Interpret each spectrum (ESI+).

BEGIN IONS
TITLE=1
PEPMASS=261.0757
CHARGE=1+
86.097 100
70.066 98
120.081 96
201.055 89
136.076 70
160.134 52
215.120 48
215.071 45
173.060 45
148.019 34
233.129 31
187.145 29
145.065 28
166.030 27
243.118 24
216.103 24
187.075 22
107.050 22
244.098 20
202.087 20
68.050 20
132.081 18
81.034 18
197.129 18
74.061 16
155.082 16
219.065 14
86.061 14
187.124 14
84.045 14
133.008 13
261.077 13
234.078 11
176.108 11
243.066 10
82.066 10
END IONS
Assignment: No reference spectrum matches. No confident formula. Precursor loses H2O to 243.066, CH2O2 to 215.071, C2H4O2 to 201.055. By mass alone: 155.082 C7H11N2O2+, 107.050 C7H7O+, 86.097 C5H12N+, 86.061 C4H8NO+, 84.045 C4H6NO+, 82.066 C5H8N+, 81.034 C5H5O+, 74.061 C3H8NO+, 70.066 C4H8N+, 68.050 C4H6N+. It comes off at 8.2 min.

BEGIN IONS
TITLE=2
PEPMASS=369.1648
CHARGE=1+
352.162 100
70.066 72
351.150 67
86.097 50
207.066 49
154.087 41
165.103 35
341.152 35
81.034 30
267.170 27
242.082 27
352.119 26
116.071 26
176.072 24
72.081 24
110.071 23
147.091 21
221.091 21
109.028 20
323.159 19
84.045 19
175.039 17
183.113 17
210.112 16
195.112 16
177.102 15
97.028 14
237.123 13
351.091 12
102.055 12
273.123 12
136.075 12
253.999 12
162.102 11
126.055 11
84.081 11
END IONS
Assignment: Tentative composition C17H25N2O7+. Another ion of the same compound would help confirm this. It comes off at 8.2 min.
Fragment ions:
- 242.082: C14H12NO3+
- 207.066: C11H11O4+
- 176.072: C10H10NO2+
- 165.103: C9H13N2O+
- 154.087: C8H12NO2+
- 126.055: C6H8NO2+
- 116.071: C5H10NO2+
- 109.028: C6H5O2+
- 102.055: C4H8NO2+
- 97.028: C5H5O2+
- 86.097: C5H12N+
- 84.081: C5H10N+
- 84.045: C4H6NO+
- 81.034: C5H5O+
- 72.081: C4H10N+
- 70.066: C4H8N+

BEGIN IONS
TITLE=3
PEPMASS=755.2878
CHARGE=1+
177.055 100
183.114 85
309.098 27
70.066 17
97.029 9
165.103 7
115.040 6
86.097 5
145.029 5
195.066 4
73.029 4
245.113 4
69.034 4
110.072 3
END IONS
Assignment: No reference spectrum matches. No confident formula. By mass alone: 165.103 C9H13N2O+, 115.040 C5H7O3+, 97.029 C5H5O2+, 70.066 C4H8N+. It comes off at 8.2 min.

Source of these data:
Source given for the study: cereal vinegar sediment (food)
Mass spectrometer: Q Exactive HF-X
Method: positive mode, HSS T3, Q Exactive HF-X
Extract: 80% methanol
Material: cereal vinegar sediment
Project: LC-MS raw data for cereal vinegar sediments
